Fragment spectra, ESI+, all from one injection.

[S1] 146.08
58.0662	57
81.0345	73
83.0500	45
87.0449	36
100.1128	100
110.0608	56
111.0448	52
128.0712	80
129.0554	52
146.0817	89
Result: By mass alone: 129.0554 C6H9O3+, 128.0712 C6H10NO2+. tR 11.9 min.

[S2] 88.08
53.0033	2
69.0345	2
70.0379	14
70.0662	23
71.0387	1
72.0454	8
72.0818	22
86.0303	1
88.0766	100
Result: No confident match or formula. tR 11.9 min.

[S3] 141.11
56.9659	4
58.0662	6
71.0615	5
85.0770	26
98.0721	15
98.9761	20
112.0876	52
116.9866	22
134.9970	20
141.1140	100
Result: No annotation. tR 11.9 min.

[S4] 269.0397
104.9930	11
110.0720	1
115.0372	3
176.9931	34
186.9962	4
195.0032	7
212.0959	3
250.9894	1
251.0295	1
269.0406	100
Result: Unassigned. tR 11.9 min.

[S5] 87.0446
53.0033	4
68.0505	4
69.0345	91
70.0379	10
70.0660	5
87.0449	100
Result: By mass alone: 69.0345 C4H5O+. tR 12.0 min.

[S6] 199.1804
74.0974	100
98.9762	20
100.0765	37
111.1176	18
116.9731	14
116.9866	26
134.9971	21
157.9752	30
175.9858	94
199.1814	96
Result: By mass alone: 111.1176 C8H15+, 100.0765 C5H10NO+, 74.0974 C4H12N+. tR 12.0 min.

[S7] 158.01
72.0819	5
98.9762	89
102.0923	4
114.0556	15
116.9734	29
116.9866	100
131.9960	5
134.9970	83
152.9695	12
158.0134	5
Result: Reads as inorganic or metal-containing ion. Estimated probability 0.80. tR 12.0 min.

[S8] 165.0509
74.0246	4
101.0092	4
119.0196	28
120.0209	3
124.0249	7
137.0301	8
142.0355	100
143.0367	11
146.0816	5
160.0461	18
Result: Likely magnesium adduct ion: MgC6H9N2O2+. Estimated probability 0.94. tR 12.0 min.

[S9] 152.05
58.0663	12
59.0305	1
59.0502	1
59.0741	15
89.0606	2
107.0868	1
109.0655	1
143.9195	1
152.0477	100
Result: By mass alone: 89.0606 C4H9O2+. Often a marker: 89.0606 (polyethylene glycol unit); isomers are possible. tR 12.0 min.

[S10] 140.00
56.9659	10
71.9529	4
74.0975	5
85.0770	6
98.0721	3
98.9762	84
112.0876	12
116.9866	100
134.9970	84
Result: Reads as inorganic or metal-containing ion. Estimated probability 0.80. tR 12.1 min.

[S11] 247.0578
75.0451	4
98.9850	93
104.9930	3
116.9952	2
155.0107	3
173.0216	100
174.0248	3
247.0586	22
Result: Unknown. tR 12.1 min.

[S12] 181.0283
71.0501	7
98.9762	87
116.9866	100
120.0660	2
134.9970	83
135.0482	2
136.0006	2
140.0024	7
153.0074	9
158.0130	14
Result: Likely calcium adduct ion: CaC6H9N2O2+. Estimated probability 0.89. tR 12.1 min.

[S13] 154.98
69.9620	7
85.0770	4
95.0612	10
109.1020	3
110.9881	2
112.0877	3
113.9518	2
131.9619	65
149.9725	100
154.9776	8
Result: Reads as inorganic or metal-containing ion. Estimated probability 0.80. tR 12.1 min.

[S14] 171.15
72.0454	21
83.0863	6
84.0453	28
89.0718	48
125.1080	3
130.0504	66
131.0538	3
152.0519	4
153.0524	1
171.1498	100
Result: By mass alone: 89.0718 C3H9N2O+, 84.0453 C4H6NO+, 83.0863 C6H11+, 72.0454 C3H6NO+. Often a marker: 84.0453 (glutamate or glutamine fragment); isomers are possible. tR 12.1 min.

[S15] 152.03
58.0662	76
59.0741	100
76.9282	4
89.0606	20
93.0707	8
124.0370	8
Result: No annotation. tR 12.1 min.

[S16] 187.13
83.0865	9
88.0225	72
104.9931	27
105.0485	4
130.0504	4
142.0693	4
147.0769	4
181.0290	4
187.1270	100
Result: Not annotated. tR 12.2 min.

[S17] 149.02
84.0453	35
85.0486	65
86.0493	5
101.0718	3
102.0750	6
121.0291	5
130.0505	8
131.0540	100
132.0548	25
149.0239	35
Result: Unknown. tR 12.2 min.

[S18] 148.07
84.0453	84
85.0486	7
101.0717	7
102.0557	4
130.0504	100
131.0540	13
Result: No confident match or formula. tR 12.2 min.

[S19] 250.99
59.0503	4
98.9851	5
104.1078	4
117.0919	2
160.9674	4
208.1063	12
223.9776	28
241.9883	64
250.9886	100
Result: Reads as inorganic or metal-containing ion. Estimated probability 0.80. tR 12.2 min.

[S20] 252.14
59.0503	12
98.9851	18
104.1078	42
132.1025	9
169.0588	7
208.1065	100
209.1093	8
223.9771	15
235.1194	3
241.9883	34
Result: By mass alone: 132.1025 C6H14NO2+, 104.1078 C5H14NO+. Often a marker: 104.1078 (choline); isomers are possible. tR 12.2 min.

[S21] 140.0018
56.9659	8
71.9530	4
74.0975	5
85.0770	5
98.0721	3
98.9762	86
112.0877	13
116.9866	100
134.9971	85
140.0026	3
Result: Reads as inorganic or metal-containing ion. Estimated probability 0.80. tR 12.2 min.

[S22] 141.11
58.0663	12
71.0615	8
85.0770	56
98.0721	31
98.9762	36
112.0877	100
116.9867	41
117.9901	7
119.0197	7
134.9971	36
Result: Unknown. tR 12.3 min.

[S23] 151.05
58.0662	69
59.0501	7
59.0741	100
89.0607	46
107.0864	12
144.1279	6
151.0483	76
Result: By mass alone: 59.0501 C3H7O+. tR 12.3 min.

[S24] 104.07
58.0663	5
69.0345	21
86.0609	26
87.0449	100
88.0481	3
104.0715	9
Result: By mass alone: 87.0449 C4H7O2+, 86.0609 C4H8NO+. tR 12.3 min.

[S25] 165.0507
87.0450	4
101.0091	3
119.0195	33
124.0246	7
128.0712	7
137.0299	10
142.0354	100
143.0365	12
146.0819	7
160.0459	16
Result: Likely magnesium adduct ion: MgC6H9N2O2+. Estimated probability 0.94. tR 12.4 min.

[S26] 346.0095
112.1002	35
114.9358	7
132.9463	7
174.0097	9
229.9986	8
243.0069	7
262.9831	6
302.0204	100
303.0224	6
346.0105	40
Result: Likely iron adduct ion: FeC10H14N2O8+. Estimated probability 0.72. tR 12.4 min.

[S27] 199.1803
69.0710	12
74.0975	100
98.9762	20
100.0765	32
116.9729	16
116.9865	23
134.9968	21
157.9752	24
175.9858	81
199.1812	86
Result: By mass alone: 100.0765 C5H10NO+, 74.0975 C4H12N+. tR 12.4 min.

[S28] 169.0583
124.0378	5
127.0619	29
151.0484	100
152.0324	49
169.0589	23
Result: No annotation. tR 12.4 min.

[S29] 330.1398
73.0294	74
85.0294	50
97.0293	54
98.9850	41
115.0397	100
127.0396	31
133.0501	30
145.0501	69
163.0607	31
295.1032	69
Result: By mass alone: 127.0396 C6H7O3+, 115.0397 C5H7O3+, 97.0293 C5H5O2+, 85.0294 C4H5O2+, 73.0294 C3H5O2+. tR 12.4 min.

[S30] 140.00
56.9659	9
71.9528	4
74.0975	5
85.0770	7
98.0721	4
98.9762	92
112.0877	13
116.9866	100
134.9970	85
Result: Reads as inorganic or metal-containing ion. Estimated probability 0.80. tR 12.4 min.

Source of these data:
Source: Avena barbata
Mass spectrometer: Q Exactive
Preparation in this study: Root exudates extracted with methanol; LC-MS/MS on Q Exactive in positive ionization mode.
Sample: time: 3 weeks; extract: methanol; method: positive mode, MS/MS, Q Exactive; material: root exudate; setting: hydroponic culture
Data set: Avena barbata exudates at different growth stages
